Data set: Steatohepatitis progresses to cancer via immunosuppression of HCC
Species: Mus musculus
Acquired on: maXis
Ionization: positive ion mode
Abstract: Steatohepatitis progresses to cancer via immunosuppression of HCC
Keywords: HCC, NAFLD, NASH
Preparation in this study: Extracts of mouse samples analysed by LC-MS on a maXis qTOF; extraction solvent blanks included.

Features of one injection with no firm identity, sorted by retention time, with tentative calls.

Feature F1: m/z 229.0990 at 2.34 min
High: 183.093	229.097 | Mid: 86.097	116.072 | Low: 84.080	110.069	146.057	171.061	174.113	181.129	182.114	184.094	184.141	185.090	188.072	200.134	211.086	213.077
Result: Ion formula C13H13N2O2+; adduct and structure open. This scan alone may not settle the call.

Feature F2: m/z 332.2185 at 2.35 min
High: 201.124	332.219 [C15H30N3O5+ (precursor)] | Mid: 86.096 [C5H12N+]	128.108	132.102 [C6H14NO2+]	169.096 [C8H13N2O2+]	173.129 [C8H17N2O2+]	185.164 [C10H21N2O+]	187.146	202.126	213.161	215.138 [C10H19N2O3+]	219.133 [C9H19N2O4+]	233.152 [C13H19N3O+•]	263.141	314.208 [C15H28N3O4+ (loss of H2O)]	330.235 | Low: 234.155
Result: Ion C15H30N3O5+, likely [M+H]+ of C15H29N3O5; structure open.

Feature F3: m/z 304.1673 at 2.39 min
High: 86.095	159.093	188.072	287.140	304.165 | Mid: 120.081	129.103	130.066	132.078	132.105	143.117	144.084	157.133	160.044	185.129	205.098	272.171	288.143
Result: Ion formula C16H22N3O3+; adduct and structure open. This scan alone may not settle the call.

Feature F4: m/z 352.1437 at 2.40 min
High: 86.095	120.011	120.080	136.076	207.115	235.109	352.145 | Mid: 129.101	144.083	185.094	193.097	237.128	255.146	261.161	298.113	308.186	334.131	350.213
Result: Neutral losses: H2O to 334.131. Low-mass fragments fit 136.076 C8H10NO+, 120.080 C8H10N+.

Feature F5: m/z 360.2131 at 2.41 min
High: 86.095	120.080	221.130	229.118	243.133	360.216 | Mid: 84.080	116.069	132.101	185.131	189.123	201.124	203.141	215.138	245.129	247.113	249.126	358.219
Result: No confident match or formula.

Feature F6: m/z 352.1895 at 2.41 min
High: 123.055 [C6H7N2O+]	136.075 [C8H10NO+]	236.139 [C12H18N3O2+] | Mid: 86.095	110.070 [C5H8N3+]	120.012	120.080 [C8H10N+]	129.102 [C6H13N2O+]	162.089	193.095	207.112 [C11H15N2O2+]	221.093 [C11H13N2O3+]	233.167	235.108 [C12H15N2O3+]	350.178	352.193 | Low: 157.097 [C7H13N2O2+]	175.118
Result: Best ion formula, uncertain: C17H26N3O5+.

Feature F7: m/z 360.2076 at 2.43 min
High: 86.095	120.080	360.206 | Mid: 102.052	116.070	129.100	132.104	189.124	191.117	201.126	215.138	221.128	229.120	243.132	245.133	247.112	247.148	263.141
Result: Low-mass fragments fit 120.080 C8H10N+, 116.070 C5H10NO2+.

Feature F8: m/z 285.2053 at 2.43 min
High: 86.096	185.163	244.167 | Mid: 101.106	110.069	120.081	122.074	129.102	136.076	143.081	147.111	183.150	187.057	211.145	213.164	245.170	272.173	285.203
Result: Low-mass fragments fit 120.081 C8H10N+, 86.096 C5H12N+.

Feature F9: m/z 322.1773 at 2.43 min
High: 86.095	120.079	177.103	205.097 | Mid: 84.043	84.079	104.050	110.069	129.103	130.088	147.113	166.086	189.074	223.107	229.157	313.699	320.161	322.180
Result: Best ion formula, uncertain: C16H24N3O4+.

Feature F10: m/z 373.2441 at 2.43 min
High: 86.095 | Mid: 120.081 [C8H10N+]	129.102 [C6H13N2O+]	132.102 [C6H14NO2+]	143.117 [C7H15N2O+]	171.111	197.128 [C10H17N2O2+]	201.125 [C12H15N3+•]	203.141 [C12H17N3+•]	214.160 [C15H20N+]	242.147	243.087	284.198	355.186	355.234 [C17H31N4O4+ (loss of H2O)]	356.218 [C17H30N3O5+ (loss of NH3)]	371.211	373.246 [C17H33N4O5+ (precursor)]
Result: Ion C17H33N4O5+, likely [M+H]+ of C17H32N4O5; structure open.

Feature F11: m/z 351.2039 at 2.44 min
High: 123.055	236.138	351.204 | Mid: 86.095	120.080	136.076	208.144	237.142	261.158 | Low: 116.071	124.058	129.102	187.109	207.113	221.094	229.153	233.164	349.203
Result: Low-mass fragments fit 136.076 C8H10NO+, 129.102 C6H13N2O+, 120.080 C8H10N+, 116.071 C5H10NO2+. Ranked ion formulas (unconfirmed): C17H27N4O4+, score 0.26.

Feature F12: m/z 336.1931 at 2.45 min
High: 86.095	120.080 [C8H10N+]	191.118 [C11H15N2O+] | Mid: 110.070	129.102 [C6H13N2O+]	132.105	175.092	203.088	203.139 [C9H19N2O3+]	219.113 [C12H15N2O2+]	229.155 [C11H21N2O3+]	253.097	265.154 [C14H21N2O3+ (loss of C3H5NO)]	334.177	336.192 [C17H26N3O4+ (precursor)] | Low: 84.041	121.083	215.141
Result: Ion C17H26N3O4+, likely [M+H]+ of C17H25N3O4; structure open.
Candidates for C17H25N3O4 [M+H]+, with the chance of each: Phe-Ala-Val, CC(NC(=O)C(N)Cc1ccccc1)C(=O)NC(C(=O)O)C(C)C: 0.14 | Leu-Phe-Gly, CC(C)CC(N)C(=O)NC(Cc1ccccc1)C(=O)NCC(=O)O: 0.05 | Leu-Gly-Phe, CC(C)CC(N)C(=O)NCC(=O)NC(Cc1ccccc1)C(=O)O: 0.05 | Gly-Leu-Phe, CC(C)CC(NC(=O)CN)C(=O)NC(Cc1ccccc1)C(=O)O: 0.04 | CCCC(NC(=O)C(C)NC(=O)C(N)Cc1ccccc1)C(=O)O (in silico): 0.03 | other: 0.69

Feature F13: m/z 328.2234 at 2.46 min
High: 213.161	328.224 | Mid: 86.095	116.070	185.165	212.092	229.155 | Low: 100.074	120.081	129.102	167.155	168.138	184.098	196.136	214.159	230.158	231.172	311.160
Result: Ion formula C16H30N3O4+; adduct and structure open. This scan alone may not settle the call.

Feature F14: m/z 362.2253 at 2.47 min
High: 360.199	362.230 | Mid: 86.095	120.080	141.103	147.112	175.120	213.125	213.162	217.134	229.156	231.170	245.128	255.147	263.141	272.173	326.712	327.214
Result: Low-mass fragments fit 147.112 C6H15N2O2+, 120.080 C8H10N+.

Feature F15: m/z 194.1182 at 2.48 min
High: 120.080 [C8H10N+ (loss of C3H6O2)]	194.118 [C11H16NO2+ (precursor)] | Low: 103.054	105.072	107.042	109.100	118.067	119.077	121.085	135.040	136.086	149.069	162.965	170.066	171.129	171.984	177.092	177.139
Result: Ion C11H16NO2+, likely [M+H]+ of C11H15NO2; structure open. This scan alone may not settle the call.
Candidates for C11H15NO2 [M+H]+, with the chance of each: Ethyl L-phenylalanate, CCOC(=O)C(N)Cc1ccccc1: 0.39 | other: 0.61

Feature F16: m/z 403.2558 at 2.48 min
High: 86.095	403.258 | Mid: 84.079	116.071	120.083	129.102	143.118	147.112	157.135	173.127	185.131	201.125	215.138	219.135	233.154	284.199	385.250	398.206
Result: Low-mass fragments fit 143.118 C7H15N2O+, 129.102 C6H13N2O+, 116.071 C5H10NO2+.

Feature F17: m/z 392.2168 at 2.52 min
High: 229.155 [C11H21N2O3+]	392.218 [C20H30N3O5+ (precursor)] | Mid: 86.095 [C5H12N+]	104.051	120.079	127.086 [C6H11N2O+]	129.103 [C6H13N2O+]	132.102 [C6H14NO2+]	136.076 [C8H10NO+]	143.118 [C7H15N2O+]	175.092	189.126 [C13H17O+]	201.122	203.086 [C16H11+]	229.120 [C13H15N3O+•]	261.092	261.121 | Low: 230.157
Result: Tentatively Tyr-Pro-Ile, CCC(C)C(NC(=O)C1CCCN1C(=O)C(N)Cc1ccc(O)cc1)C(=O)O or a related isomer (C20H29N3O5, [M+H]+).
Candidates for C20H29N3O5 [M+H]+, with the chance of each: Tyr-Pro-Ile, CCC(C)C(NC(=O)C1CCCN1C(=O)C(N)Cc1ccc(O)cc1)C(=O)O: 0.08 | Tyr-Pro-Leu, CC(C)CC(NC(=O)C1CCCN1C(=O)C(N)Cc1ccc(O)cc1)C(=O)O: 0.07 | other: 0.85

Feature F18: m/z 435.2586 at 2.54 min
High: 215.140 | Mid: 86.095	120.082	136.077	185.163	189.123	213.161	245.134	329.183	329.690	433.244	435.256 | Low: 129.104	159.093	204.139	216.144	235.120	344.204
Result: No annotation.

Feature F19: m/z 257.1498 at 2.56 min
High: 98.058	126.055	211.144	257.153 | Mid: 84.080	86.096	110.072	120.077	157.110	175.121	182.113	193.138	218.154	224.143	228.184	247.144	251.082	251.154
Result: Neutral losses: CH2O2 to 211.144. Low-mass fragments fit 126.055 C6H8NO2+, 86.096 C5H12N+, 84.080 C5H10N+.

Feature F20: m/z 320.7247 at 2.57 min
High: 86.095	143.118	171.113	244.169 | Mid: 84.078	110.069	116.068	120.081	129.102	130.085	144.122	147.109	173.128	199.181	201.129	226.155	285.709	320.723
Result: Low-mass fragments fit 120.081 C8H10N+.

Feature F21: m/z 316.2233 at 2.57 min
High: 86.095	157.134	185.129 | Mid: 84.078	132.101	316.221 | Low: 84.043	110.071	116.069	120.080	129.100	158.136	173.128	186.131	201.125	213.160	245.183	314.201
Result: Best ion formula, uncertain: C15H30N3O4+. This scan alone may not settle the call.

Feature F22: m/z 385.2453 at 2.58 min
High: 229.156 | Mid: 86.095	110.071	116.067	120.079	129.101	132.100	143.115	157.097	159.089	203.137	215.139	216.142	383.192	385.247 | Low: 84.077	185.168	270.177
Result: Ion formula C18H33N4O5+; adduct and structure open. This scan alone may not settle the call.

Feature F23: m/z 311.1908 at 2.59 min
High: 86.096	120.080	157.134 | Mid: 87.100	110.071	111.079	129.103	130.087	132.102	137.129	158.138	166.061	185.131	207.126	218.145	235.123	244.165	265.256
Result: Low-mass fragments fit 157.134 C8H17N2O+, 132.102 C6H14NO2+, 110.071 C5H8N3+, 86.096 C5H12N+.

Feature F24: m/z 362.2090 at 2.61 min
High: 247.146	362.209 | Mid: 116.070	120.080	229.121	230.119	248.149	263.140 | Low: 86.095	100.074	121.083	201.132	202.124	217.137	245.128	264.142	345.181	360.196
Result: Low-mass fragments fit 120.080 C8H10N+, 116.070 C5H10NO2+. Ranked ion formulas (unconfirmed): C17H33NO5P+, score 0.25.

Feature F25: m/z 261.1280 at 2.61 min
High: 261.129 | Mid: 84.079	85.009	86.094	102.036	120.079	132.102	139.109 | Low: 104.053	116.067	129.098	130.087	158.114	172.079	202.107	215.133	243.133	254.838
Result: Low-mass fragments fit 130.087 C6H12NO2+.
